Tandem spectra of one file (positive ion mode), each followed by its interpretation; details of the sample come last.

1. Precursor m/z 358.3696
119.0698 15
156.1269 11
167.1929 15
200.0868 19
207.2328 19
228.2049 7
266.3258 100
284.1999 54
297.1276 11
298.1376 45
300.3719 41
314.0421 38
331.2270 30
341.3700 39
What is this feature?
Tentative composition C22H48NO2+. Much of the strong signal is not assigned to this ion. Elutes at 1.2 min.

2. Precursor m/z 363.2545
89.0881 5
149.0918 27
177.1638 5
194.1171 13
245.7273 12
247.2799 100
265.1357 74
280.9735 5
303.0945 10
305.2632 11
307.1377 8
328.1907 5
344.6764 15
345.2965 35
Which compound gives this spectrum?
Tentative composition C22H35O4+. This scan alone may not settle the call. Much of the strong signal is not assigned to this ion. Elutes at 1.3 min.

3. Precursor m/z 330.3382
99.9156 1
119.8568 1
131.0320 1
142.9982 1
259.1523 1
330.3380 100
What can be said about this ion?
Tentative composition C20H44NO2+. Elutes at 1.3 min.

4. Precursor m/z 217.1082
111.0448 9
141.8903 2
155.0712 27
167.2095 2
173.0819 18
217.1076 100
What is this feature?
Formula candidates: C10H17O5+, score 0.54. If right, neutral C10H16O5, [M+H]+. If C10H17O5+: main product ions: 173.0819 C8H13O4+, 155.0712 C8H11O3+, 111.0448 C6H7O2+. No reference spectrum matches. Elutes at 1.3 min.

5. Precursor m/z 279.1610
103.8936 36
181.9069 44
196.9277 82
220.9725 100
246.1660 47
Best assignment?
Tentative composition C16H23O4+. This scan alone may not settle the call. Elutes at 1.4 min.

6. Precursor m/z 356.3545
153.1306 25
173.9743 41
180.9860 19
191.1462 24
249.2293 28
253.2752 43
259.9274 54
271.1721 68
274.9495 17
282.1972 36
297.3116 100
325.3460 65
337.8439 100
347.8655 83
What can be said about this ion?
Composition C22H46NO2+; not identified further. This scan alone may not settle the call. Much of the strong signal is not assigned to this ion. Elutes at 1.5 min.

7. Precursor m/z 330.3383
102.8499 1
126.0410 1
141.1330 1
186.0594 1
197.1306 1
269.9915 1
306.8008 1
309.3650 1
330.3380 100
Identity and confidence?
Tentative composition C20H44NO2+. Elutes at 1.5 min.

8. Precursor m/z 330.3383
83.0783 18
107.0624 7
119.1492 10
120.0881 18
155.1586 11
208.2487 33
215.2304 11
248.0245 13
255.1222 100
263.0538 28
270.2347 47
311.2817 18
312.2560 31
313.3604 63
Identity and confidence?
Tentative composition C20H44NO2+. Much of the strong signal is not assigned to this ion. Elutes at 1.5 min.

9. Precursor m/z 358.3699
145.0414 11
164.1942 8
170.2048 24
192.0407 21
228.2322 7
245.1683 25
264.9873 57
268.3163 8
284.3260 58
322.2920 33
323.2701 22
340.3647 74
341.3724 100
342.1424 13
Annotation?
Tentative composition C22H48NO2+. This scan alone may not settle the call. Much of the strong signal is not assigned to this ion. Elutes at 1.6 min.

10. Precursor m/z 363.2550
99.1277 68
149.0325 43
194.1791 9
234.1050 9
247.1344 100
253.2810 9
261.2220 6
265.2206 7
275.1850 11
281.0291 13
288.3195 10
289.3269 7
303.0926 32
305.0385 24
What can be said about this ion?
Tentative composition C22H35O4+. This scan alone may not settle the call. Much of the strong signal is not assigned to this ion. Elutes at 1.6 min.

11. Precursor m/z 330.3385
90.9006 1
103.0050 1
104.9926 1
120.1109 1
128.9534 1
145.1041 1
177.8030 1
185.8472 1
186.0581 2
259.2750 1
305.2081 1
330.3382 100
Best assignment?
Composition C20H44NO2+; not identified further. This scan alone may not settle the call. Elutes at 1.7 min.

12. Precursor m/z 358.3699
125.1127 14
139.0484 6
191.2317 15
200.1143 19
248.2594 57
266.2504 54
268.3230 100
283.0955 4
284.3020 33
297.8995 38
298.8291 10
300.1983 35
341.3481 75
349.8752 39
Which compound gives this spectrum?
Tentative composition C22H48NO2+. This scan alone may not settle the call. Much of the strong signal is not assigned to this ion. Elutes at 1.7 min.

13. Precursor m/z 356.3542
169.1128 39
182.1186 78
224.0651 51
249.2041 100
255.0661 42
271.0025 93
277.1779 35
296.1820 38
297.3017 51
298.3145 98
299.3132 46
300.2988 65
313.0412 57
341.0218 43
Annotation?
Tentative composition C22H46NO2+. This scan alone may not settle the call. Much of the strong signal is not assigned to this ion. Elutes at 1.8 min.

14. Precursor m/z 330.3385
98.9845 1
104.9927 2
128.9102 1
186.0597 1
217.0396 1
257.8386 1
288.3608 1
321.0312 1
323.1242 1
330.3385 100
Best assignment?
Composition C20H44NO2+; not identified further. This scan alone may not settle the call. Elutes at 1.9 min.

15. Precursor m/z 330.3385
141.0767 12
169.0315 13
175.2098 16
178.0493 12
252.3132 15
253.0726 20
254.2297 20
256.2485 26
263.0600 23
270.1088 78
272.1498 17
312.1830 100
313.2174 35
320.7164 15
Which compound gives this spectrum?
Tentative composition C20H44NO2+. This scan alone may not settle the call. Much of the strong signal is not assigned to this ion. Elutes at 1.9 min.

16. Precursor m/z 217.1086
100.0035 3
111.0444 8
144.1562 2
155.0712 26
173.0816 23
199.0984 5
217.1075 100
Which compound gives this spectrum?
Neutral losses: H2O to 199.0984. Formula candidates: C10H17O5+, score 0.64. If right, neutral C10H16O5, [M+H]+. If C10H17O5+: assigned ions: 173.0816 C8H13O4+, 155.0712 C8H11O3+, 111.0444 C6H7O2+. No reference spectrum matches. Elutes at 1.9 min.

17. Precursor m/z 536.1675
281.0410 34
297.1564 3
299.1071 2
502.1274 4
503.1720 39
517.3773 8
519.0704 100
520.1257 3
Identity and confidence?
Likely siloxane background ion. This scan alone may not settle the call. Confidence 0.93. Elutes at 1.9 min.

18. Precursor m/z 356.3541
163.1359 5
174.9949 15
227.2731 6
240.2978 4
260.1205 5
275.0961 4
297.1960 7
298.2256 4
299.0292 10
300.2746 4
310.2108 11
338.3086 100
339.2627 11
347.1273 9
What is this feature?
Tentative composition C22H46NO2+. Much of the strong signal is not assigned to this ion. Elutes at 2.0 min.

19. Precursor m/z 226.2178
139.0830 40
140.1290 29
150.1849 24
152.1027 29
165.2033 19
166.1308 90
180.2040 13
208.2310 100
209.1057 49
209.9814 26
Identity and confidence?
Tentative composition C14H28NO+. This scan alone may not settle the call. Much of the strong signal is not assigned to this ion. Elutes at 2.0 min.

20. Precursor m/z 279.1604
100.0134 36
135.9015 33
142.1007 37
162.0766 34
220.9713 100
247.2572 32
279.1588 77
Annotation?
Composition C16H23O4+; not identified further. This scan alone may not settle the call. Elutes at 2.0 min.

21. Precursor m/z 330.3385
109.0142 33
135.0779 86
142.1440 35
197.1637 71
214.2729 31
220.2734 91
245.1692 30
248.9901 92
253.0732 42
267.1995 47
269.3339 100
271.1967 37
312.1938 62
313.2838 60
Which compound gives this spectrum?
Tentative composition C20H44NO2+. This scan alone may not settle the call. Much of the strong signal is not assigned to this ion. Elutes at 2.1 min.

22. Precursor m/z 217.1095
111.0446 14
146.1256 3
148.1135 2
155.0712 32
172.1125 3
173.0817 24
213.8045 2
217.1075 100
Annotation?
Small ions: 173.0817 C8H13O4+, 172.1125 C12H14N+, 155.0712 C8H11O3+, 111.0446 C6H7O2+. No formula scored well. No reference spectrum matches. Elutes at 2.1 min.

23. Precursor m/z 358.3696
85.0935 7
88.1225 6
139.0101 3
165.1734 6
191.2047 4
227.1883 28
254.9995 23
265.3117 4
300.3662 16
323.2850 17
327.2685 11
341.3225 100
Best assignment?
Composition C22H48NO2+; not identified further. This scan alone may not settle the call. Much of the strong signal is not assigned to this ion. Elutes at 2.1 min.

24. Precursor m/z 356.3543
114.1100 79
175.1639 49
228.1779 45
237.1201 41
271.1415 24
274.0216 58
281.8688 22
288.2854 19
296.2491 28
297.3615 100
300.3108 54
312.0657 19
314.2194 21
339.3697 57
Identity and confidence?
Tentative composition C22H46NO2+. This scan alone may not settle the call. Much of the strong signal is not assigned to this ion. Elutes at 2.1 min.

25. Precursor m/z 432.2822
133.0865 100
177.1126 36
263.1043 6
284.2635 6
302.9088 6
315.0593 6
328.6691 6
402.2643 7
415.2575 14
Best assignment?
[M+NH4]+ of C18H38O10, probably Nonaethylene glycol, OCCOCCOCCOCCOCCOCCOCCOCCOCCO. Likely class: Organooxygen compounds. Confidence 0.89. Elutes at 2.3 min.
Peak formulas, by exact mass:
  133.0865 C6H13O3+ (*CCOCCOCCO)
  177.1126 C8H17O4+ (*CCOCCOCCOCCO)
Chance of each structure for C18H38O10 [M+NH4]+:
  Nonaethylene glycol, OCCOCCOCCOCCOCCOCCOCCOCCOCCO, p=89%
  none of these, p=11%

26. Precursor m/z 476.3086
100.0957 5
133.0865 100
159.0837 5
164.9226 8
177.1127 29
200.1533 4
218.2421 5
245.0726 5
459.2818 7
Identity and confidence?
[M+NH4]+ of C20H42O11, probably decaethylene glycol, OCCOCCOCCOCCOCCOCCOCCOCCOCCOCCO. Likely class: Organooxygen compounds. Confidence 0.88. Elutes at 2.3 min.
Peak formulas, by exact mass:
  133.0865 C6H13O3+ (*CCOCCOCCO)
  177.1127 C8H17O4+ (*CCOCCOCCOCCO)
  459.2818 C20H43O11+
Chance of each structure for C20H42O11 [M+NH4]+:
  decaethylene glycol, OCCOCCOCCOCCOCCOCCOCCOCCOCCOCCO, p=88%
  none of these, p=12%

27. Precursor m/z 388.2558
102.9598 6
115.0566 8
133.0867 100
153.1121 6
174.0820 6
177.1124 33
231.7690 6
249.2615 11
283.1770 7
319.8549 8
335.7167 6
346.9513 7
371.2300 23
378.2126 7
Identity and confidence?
[M+NH4]+ of C16H34O9, probably Octaethylene glycol, OCCOCCOCCOCCOCCOCCOCCOCCO. This scan alone may not settle the call. Confidence 0.73. Elutes at 2.3 min.
Peak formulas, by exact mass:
  133.0867 C6H13O3+ (*CCOCCOCCO)
  177.1124 C8H17O4+ (*CCOCCOCCOCCO)
  283.1770 C12H27O7+ (*OCCOCCOCCOCCOCCOCCO)
  371.2300 C16H35O9+
Chance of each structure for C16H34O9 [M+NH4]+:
  Octaethylene glycol, OCCOCCOCCOCCOCCOCCOCCOCCO, p=73%
  none of these, p=27%

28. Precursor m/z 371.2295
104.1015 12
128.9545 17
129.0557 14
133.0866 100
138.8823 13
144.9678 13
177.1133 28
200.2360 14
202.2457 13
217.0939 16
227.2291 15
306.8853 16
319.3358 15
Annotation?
Tentative composition C16H35O9+. Elutes at 2.5 min.

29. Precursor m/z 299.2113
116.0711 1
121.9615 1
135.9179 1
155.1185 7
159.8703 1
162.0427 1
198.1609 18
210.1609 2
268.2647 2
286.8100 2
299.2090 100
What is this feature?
Small ions: 155.1185 C8H15N2O+. No formula scored well. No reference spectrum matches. Elutes at 2.6 min.

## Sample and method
Organism: Homo sapiens
Acquired on: LTQ Orbitrap Velos
Study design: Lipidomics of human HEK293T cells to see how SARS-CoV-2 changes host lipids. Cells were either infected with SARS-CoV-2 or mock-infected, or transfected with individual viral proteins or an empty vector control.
Time: 48 h
Material: cells
Strain: HEK293T
Treatment: viral protein NSP6 plasmid
Data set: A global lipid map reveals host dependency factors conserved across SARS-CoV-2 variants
Keywords: SARS-CoV-2, coronavirus, COVID-19, lipidomics, triacylglycerol, lipid droplets
